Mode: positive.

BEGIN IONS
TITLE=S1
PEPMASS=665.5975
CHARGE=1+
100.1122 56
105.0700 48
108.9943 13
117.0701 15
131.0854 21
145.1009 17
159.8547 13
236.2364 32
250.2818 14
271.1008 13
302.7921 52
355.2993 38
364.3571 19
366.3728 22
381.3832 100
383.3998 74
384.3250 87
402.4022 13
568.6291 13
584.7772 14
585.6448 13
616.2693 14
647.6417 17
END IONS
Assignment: Unknown. Observed at 15.6 min. CE 30.

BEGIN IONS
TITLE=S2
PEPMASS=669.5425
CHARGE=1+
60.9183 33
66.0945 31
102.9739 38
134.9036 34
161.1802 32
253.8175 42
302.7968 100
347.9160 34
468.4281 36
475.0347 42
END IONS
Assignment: Reads as inorganic or metal-containing ion. Observed at 15.6 min. CE 30.

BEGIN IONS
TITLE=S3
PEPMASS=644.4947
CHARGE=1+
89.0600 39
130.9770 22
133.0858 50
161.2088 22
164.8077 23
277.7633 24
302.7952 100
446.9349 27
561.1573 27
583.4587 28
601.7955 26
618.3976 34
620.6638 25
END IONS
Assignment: Unassigned. The spectrum may be mixed. Observed at 15.6 min. CE 30.

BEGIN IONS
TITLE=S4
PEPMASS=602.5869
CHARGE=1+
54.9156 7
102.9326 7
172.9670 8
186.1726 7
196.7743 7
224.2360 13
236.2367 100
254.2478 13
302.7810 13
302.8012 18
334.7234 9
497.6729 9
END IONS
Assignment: Tentative composition C40H76NO2+. Observed at 15.6 min. CE 30.

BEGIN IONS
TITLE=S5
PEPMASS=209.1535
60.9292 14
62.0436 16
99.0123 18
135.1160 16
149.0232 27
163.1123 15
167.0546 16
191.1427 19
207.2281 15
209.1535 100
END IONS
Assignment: Neutral losses: H2O to 191.1427, C2H6O to 163.1123. Tentative composition C13H21O2+. This spectrum alone may not be enough to confirm it. Observed at 15.6 min. CE 30.

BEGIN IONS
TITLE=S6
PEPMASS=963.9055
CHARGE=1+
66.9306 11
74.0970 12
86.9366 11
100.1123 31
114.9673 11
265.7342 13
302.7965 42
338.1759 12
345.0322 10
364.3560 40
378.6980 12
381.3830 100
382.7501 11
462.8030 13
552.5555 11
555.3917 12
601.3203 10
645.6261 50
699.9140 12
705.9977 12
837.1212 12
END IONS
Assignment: Not annotated. Observed at 15.6 min. CE 30.

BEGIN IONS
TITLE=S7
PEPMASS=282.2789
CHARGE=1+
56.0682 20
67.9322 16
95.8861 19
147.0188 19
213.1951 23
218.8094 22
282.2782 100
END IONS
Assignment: Tentative composition C18H36NO+. May be an in-source fragment. Some main peaks are unassigned, so the spectrum may be mixed. Observed at 15.6 min. CE 30.

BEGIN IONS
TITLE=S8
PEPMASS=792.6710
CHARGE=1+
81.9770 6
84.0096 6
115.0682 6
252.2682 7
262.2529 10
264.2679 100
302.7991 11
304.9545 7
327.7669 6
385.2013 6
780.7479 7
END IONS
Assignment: Tentative composition C48H90NO7+. Observed at 15.7 min. CE 30.

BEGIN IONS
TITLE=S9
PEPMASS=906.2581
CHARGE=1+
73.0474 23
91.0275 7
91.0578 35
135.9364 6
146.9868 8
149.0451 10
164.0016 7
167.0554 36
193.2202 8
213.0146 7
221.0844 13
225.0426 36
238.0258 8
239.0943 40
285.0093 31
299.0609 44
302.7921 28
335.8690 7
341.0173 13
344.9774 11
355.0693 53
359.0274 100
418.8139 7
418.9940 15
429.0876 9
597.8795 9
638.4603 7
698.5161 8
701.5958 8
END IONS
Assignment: Reads as siloxane background ion. Observed at 15.7 min. CE 30.

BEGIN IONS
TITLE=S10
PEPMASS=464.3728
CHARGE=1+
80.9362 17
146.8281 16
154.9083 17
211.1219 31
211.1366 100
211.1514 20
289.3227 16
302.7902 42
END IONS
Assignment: Tentative composition C28H50NO4+. Observed at 15.7 min. CE 30.

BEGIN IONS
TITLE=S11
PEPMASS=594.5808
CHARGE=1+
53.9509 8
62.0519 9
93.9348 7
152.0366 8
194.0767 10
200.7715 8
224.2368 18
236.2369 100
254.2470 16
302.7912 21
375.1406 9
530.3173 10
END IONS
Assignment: Peaks explained: 236.2369 C16H30N+, 224.2368 C15H30N+. Tentatively the lipid Cer 38:1;O2 (C38H75NO3, [M+H]+). Observed at 15.7 min. CE 30.

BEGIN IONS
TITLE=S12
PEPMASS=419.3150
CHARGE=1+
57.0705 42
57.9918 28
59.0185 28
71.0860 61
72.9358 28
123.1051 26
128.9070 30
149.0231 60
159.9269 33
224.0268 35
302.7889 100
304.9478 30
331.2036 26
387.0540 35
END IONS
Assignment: Likely formula C26H42O4 ([M+H]+, ion C26H43O4+). Some main peaks are unassigned, so the spectrum may be mixed. Observed at 15.7 min. CE 30.

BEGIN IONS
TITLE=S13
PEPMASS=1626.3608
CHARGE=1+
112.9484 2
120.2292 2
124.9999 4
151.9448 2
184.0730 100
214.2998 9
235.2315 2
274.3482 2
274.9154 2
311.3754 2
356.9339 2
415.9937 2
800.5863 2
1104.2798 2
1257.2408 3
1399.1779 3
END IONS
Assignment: Likely the lipid SM 42:2;O2 (C47H93N2O6P, [2M+H]+). This ion alone may not settle the call. Observed at 15.7 min. CE 30.

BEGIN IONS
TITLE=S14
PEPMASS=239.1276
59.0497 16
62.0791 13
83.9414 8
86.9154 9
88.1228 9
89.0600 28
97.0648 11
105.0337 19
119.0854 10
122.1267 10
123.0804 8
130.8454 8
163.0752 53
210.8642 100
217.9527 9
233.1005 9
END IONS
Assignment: Tentative composition C13H19O4+. This spectrum alone may not be enough to confirm it. The spectrum may be mixed. Observed at 15.8 min. CE 30.

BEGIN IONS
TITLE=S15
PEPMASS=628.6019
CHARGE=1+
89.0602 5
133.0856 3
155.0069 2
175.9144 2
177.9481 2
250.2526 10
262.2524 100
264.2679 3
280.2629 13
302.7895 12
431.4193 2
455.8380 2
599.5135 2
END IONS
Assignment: Composition C42H78NO2+; not identified further. Observed at 15.8 min. CE 30.

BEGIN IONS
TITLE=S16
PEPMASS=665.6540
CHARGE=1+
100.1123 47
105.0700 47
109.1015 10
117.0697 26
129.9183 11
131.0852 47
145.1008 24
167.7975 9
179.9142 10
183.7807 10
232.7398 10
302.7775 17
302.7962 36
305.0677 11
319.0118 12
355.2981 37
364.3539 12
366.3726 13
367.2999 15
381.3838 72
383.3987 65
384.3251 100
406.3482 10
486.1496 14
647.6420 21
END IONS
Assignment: Tentative composition C42H85N2O3+. The spectrum may be mixed. Observed at 15.8 min. CE 30.

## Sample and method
Acquired on: Thermo Q Exactive HF-X Orbitrap
Run type: pooled QC
Method: data-dependent MS2, positive mode
Sample metadata: chromatography: Reversed phase; Thermo Accucore C30 (150 x 2.1mm,2.6um); material: Hep3B Cells
Data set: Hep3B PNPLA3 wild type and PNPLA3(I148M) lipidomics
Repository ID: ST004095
